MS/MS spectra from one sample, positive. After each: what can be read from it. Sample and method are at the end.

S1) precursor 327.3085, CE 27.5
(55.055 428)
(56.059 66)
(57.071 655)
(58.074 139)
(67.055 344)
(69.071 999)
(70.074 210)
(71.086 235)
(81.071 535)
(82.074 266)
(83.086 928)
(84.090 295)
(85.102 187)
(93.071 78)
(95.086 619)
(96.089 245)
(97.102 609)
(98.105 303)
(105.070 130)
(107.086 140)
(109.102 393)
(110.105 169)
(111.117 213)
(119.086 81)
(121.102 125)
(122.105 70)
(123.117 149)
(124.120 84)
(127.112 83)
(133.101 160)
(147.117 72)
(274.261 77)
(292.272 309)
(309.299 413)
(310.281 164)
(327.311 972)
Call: Losses from the precursor: NH3 to 310.281, H2O to 309.299, H2O + NH3 to 292.272. Fragments with one fitting formula: 127.112 C8H15O+, 123.117 C9H15+, 121.102 C9H13+, 119.086 C9H11+, 111.117 C8H15+, 109.102 C8H13+, 107.086 C8H11+, 105.070 C8H9+, 97.102 C7H13+, 95.086 C7H11+, 93.071 C7H9+, 85.102 C6H13+, 83.086 C6H11+, 81.071 C6H9+, 71.086 C5H11+.

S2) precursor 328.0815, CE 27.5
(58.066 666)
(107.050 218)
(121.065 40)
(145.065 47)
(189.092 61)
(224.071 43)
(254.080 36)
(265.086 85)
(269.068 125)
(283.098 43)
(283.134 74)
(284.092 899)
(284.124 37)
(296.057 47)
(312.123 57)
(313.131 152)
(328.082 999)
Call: Losses from the precursor: CO2 to 284.092. Fragments with one fitting formula: 107.050 C7H7O+.

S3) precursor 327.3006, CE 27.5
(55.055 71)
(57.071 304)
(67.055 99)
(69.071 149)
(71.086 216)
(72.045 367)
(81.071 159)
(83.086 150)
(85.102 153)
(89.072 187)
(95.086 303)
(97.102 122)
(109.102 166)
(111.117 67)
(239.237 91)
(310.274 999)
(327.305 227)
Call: [M+H]+ of C19H38N2O2; a weak lead is N-(3-amino-3-oxopropyl)hexadecanamide, CCCCCCCCCCCCCCCC(=O)NCCC(N)=O or something close to it. (p = 0.63).
Possible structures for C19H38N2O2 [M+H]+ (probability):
N-(3-amino-3-oxopropyl)hexadecanamide, CCCCCCCCCCCCCCCC(=O)NCCC(N)=O 0.63
N-(3-aminopropanoyl)hexadecanamide, CCCCCCCCCCCCCCCC(=O)NC(=O)CCN 0.09
something else 0.28
Assigned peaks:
55.055 C4H7+
57.071 C4H9+
67.055 C5H7+
69.071 C5H9+
71.086 C5H11+
72.045 C3H6NO+
81.071 C6H9+
83.086 C6H11+
85.102 C6H13+
89.072 C3H9N2O+
95.086 C7H11+
97.102 C7H13+
109.102 C8H13+
111.117 C8H15+
239.237 C16H31O+ loss of C3H8N2O
310.274 C19H36NO2+ loss of NH3

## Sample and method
Study organism: Coptis chinensis
Mass spectrometer: Q Exactive
Data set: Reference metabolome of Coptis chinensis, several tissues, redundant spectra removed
